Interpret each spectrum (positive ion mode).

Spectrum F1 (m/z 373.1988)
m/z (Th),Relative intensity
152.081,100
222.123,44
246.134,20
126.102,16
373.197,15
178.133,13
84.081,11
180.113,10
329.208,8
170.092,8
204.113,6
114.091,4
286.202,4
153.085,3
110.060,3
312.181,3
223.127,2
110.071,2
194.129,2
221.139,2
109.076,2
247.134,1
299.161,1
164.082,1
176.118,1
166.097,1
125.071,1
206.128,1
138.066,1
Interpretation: Low-mass fragments fit 170.092 C7H12N3O2+, 152.081 C7H10N3O+, 84.081 C5H10N+. No confident formula. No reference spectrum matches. Retention time: 2.9 min.

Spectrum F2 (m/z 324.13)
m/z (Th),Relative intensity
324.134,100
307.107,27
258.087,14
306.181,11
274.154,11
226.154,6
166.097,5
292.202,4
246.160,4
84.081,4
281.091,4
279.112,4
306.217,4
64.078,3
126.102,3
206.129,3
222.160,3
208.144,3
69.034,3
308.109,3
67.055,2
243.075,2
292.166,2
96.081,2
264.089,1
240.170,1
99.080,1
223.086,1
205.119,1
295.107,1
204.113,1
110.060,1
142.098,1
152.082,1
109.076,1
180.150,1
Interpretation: Low-mass fragments fit 166.097 C8H12N3O+, 96.081 C6H10N+, 84.081 C5H10N+, 69.034 C4H5O+, 67.055 C5H7+. No confident formula. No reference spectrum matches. Retention time: 2.8 min.

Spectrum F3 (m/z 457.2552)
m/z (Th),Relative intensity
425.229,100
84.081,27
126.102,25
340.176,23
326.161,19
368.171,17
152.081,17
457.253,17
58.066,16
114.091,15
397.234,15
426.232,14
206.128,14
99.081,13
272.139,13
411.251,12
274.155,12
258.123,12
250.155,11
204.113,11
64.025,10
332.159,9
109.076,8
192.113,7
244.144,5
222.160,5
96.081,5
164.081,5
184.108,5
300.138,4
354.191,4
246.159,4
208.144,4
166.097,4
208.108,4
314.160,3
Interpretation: Low-mass fragments fit 152.081 C7H10N3O+, 114.091 C6H12NO+, 109.076 C6H9N2+, 99.081 C6H11O+, 84.081 C5H10N+, 58.066 C3H8N+. No confident formula. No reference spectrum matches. Retention time: 2.8 min.

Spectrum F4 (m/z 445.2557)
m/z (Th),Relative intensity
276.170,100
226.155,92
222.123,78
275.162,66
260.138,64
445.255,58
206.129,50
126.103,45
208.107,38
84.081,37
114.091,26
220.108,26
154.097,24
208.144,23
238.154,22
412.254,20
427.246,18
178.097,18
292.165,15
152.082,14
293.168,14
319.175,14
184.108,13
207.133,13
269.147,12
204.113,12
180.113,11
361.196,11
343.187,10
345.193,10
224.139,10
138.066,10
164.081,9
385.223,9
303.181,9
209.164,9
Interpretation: Low-mass fragments fit 154.097 C7H12N3O+, 152.082 C7H10N3O+, 138.066 C6H8N3O+, 114.091 C6H12NO+, 84.081 C5H10N+. No confident formula. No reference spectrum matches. Retention time: 2.9 min.

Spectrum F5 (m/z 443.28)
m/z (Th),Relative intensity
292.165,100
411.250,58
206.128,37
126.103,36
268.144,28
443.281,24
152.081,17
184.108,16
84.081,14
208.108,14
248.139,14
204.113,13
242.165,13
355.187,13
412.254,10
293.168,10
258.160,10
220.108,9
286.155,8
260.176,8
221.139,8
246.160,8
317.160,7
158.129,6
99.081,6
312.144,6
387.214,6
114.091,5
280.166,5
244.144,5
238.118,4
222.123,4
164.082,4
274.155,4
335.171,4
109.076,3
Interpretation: Low-mass fragments fit 158.129 C7H16N3O+, 152.081 C7H10N3O+, 114.091 C6H12NO+, 99.081 C6H11O+, 84.081 C5H10N+. No confident formula. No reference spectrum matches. Retention time: 2.9 min.

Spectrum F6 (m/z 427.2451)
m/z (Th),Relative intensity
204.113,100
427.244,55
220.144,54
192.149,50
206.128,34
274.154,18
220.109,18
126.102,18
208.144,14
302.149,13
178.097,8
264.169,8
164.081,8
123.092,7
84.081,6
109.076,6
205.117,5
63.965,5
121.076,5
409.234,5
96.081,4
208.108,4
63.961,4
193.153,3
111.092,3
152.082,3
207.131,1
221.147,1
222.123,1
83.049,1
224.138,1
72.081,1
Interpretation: Low-mass fragments fit 123.092 C7H11N2+, 121.076 C7H9N2+, 109.076 C6H9N2+, 84.081 C5H10N+. No confident formula. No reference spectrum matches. Retention time: 2.8 min.

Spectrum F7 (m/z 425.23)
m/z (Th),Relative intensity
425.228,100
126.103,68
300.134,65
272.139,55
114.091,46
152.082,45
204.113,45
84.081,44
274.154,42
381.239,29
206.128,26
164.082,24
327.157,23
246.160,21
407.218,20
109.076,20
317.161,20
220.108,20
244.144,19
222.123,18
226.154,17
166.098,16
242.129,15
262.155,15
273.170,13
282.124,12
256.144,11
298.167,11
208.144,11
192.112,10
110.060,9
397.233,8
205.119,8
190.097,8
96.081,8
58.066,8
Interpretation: Low-mass fragments fit 166.098 C8H12N3O+, 152.082 C7H10N3O+, 114.091 C6H12NO+, 110.060 C6H8NO+, 109.076 C6H9N2+, 96.081 C6H10N+, 84.081 C5H10N+, 58.066 C3H8N+. No confident formula. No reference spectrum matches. Retention time: 2.9 min.

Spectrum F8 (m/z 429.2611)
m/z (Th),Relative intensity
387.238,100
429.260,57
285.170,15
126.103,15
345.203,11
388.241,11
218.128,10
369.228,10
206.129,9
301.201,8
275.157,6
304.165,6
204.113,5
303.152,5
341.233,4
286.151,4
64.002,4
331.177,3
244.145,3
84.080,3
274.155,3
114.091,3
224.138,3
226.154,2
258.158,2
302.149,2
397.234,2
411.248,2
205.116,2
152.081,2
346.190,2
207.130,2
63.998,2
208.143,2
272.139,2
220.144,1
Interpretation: No confident formula. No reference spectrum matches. Retention time: 2.9 min.

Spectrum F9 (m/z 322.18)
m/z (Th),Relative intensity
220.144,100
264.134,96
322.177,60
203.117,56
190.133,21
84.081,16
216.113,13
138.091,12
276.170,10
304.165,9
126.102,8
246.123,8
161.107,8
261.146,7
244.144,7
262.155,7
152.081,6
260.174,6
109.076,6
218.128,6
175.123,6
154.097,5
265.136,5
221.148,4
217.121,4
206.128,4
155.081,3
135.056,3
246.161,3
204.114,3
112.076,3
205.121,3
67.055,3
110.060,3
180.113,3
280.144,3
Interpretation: Low-mass fragments fit 161.107 C10H13N2+, 109.076 C6H9N2+, 84.081 C5H10N+. No confident formula. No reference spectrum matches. Retention time: 2.9 min.

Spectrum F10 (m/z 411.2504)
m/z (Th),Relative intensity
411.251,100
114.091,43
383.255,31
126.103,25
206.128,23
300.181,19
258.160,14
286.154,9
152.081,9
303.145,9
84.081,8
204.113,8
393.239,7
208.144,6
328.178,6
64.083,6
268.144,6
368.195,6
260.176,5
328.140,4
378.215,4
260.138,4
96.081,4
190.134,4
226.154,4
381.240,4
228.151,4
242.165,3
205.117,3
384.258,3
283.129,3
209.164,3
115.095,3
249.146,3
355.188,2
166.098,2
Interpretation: Possibly a dimer of the ion at 206.128. Low-mass fragments fit 166.098 C8H12N3O+, 152.081 C7H10N3O+, 114.091 C6H12NO+, 96.081 C6H10N+, 84.081 C5H10N+. No confident formula. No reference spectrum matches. Retention time: 2.8 min.

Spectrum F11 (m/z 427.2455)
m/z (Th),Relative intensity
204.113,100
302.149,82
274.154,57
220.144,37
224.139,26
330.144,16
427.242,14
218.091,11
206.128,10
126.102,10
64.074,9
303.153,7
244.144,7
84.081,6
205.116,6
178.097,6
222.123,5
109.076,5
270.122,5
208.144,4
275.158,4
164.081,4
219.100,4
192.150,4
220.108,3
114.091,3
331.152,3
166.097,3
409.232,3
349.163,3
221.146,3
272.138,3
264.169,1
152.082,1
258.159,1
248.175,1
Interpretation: Low-mass fragments fit 84.081 C5H10N+. No confident formula. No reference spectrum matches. Retention time: 2.9 min.

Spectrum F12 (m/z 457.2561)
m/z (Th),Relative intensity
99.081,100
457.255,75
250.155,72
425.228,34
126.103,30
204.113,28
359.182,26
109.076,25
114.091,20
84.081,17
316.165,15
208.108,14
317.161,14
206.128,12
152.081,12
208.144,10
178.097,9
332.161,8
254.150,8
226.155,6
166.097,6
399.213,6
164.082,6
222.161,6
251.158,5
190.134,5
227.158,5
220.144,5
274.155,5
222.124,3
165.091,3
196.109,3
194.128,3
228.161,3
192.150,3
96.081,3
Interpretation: Low-mass fragments fit 166.097 C8H12N3O+, 152.081 C7H10N3O+, 114.091 C6H12NO+, 109.076 C6H9N2+, 99.081 C6H11O+, 84.081 C5H10N+. No confident formula. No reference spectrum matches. Retention time: 2.9 min.

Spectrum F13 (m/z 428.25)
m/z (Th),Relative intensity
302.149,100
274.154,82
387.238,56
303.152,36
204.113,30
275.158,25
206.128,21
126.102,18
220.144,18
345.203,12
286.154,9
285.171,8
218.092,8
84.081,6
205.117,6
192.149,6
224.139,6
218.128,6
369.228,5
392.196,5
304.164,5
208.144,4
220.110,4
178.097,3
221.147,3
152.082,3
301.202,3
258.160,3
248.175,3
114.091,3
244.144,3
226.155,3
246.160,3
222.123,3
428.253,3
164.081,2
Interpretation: Low-mass fragments fit 84.081 C5H10N+. No confident formula. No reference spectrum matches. Retention time: 2.9 min.

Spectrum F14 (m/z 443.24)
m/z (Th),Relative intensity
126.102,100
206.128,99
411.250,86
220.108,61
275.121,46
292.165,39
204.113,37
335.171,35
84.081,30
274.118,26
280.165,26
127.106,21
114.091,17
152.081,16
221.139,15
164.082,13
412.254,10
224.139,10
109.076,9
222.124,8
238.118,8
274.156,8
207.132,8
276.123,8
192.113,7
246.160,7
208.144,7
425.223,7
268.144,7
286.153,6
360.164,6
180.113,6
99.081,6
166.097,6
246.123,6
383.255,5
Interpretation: Low-mass fragments fit 166.097 C8H12N3O+, 152.081 C7H10N3O+, 114.091 C6H12NO+, 109.076 C6H9N2+, 99.081 C6H11O+, 84.081 C5H10N+. No confident formula. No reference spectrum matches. Retention time: 2.8 min.

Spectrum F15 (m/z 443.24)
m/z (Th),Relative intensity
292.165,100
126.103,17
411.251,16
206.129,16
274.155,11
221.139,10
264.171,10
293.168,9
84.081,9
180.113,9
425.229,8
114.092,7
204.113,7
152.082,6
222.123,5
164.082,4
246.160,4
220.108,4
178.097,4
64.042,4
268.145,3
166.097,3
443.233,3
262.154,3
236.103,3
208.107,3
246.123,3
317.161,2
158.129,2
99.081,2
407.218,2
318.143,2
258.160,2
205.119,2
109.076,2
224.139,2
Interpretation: Low-mass fragments fit 152.082 C7H10N3O+, 114.092 C6H12NO+, 84.081 C5H10N+. No confident formula. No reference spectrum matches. Retention time: 2.9 min.

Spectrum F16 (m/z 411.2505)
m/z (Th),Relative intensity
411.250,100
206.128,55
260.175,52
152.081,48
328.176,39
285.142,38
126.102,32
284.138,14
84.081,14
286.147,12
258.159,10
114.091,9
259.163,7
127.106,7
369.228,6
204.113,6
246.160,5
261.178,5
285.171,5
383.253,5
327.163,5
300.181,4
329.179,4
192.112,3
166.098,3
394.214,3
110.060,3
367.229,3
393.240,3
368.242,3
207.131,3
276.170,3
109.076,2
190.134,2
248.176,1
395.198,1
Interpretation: Possibly a dimer of the ion at 206.128. Low-mass fragments fit 166.098 C8H12N3O+, 152.081 C7H10N3O+, 114.091 C6H12NO+, 110.060 C6H8NO+, 84.081 C5H10N+. No confident formula. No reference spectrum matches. Retention time: 2.9 min.

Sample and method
Species: Euphorbiaceae
Acquired on: Q-Exactive Plus
Preparation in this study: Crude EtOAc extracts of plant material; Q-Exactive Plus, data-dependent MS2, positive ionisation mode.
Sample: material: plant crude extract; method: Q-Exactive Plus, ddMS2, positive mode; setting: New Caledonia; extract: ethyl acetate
Project: New Caledonian Euphorbiaceae part1
Accession: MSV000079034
